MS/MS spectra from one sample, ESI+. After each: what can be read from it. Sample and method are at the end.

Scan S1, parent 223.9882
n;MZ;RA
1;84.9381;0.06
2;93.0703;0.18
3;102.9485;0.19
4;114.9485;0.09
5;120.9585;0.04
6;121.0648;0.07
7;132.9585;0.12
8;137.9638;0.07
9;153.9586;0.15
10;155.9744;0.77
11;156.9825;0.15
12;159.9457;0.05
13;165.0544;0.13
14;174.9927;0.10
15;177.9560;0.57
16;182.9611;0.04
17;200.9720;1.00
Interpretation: Reads as inorganic or metal-containing ion. Confidence 0.80. It comes off at 0.3 min.

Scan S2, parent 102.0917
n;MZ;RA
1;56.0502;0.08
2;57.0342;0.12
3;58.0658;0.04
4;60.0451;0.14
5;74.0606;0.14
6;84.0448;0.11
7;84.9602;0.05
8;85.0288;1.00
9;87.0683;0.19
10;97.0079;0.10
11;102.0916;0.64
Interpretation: Neutral losses: C2H4 to 74.0606, C3H6 to 60.0451, C2H7N to 57.0342. Fragments: 74.0606 C3H8NO+, 60.0451 C2H6NO+, 57.0342 C3H5O+, 56.0502 C3H6N+. Best ion formula, uncertain: C5H12NO+. It comes off at 0.3 min.

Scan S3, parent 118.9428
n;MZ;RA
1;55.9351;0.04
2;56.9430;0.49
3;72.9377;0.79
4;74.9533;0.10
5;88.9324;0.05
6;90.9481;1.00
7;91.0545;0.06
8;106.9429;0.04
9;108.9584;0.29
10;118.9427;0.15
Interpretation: Reads as inorganic or metal-containing ion. Confidence 0.80. It comes off at 0.3 min.

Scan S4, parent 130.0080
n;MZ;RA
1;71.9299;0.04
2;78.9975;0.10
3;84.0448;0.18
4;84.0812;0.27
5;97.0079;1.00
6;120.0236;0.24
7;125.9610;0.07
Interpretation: Reads as aluminium adduct ion (AlC3H5NO3+). Confidence 0.52. It comes off at 0.3 min.

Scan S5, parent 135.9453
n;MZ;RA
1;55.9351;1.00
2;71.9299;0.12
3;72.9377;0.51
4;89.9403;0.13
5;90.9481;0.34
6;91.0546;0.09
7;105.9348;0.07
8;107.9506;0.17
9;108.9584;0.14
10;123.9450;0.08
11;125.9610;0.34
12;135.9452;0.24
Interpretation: Reads as inorganic or metal-containing ion. Confidence 0.80. It comes off at 0.3 min.

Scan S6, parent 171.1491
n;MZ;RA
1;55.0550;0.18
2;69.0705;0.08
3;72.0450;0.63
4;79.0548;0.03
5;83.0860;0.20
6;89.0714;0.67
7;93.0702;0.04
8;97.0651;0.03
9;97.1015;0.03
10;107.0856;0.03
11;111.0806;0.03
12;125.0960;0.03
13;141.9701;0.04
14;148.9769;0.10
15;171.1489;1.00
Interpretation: Likely formula C9H18N2O ([M+H]+, ion C9H19N2O+). Confidence 0.89. It comes off at 0.3 min.
Structure candidates for C9H18N2O [M+H]+, most likely first: 3-Cyclohexyl-1,1-dimethylurea, CN(C)C(=O)NC1CCCCC1 48% | other 52%

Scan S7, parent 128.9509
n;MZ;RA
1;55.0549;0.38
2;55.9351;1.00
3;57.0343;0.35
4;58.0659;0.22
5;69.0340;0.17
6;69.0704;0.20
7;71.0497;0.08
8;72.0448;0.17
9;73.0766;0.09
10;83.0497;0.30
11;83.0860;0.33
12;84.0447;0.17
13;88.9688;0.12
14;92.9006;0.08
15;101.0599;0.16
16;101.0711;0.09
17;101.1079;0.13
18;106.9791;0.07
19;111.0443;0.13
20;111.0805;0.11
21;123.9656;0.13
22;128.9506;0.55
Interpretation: Unknown. It comes off at 0.3 min.

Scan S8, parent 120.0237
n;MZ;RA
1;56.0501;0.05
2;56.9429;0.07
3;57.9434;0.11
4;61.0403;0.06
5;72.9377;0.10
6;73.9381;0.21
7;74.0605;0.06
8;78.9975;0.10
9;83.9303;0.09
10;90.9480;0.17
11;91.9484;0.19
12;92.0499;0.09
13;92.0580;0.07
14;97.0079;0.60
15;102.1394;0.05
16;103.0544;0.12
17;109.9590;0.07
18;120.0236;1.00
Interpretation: No confident match or formula. It comes off at 0.3 min.

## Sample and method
Organism or sample type: Homo sapiens
Study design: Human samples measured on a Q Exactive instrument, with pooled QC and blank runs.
Method: Q Exactive
Project: data grenoble-08-06-2020-blabla
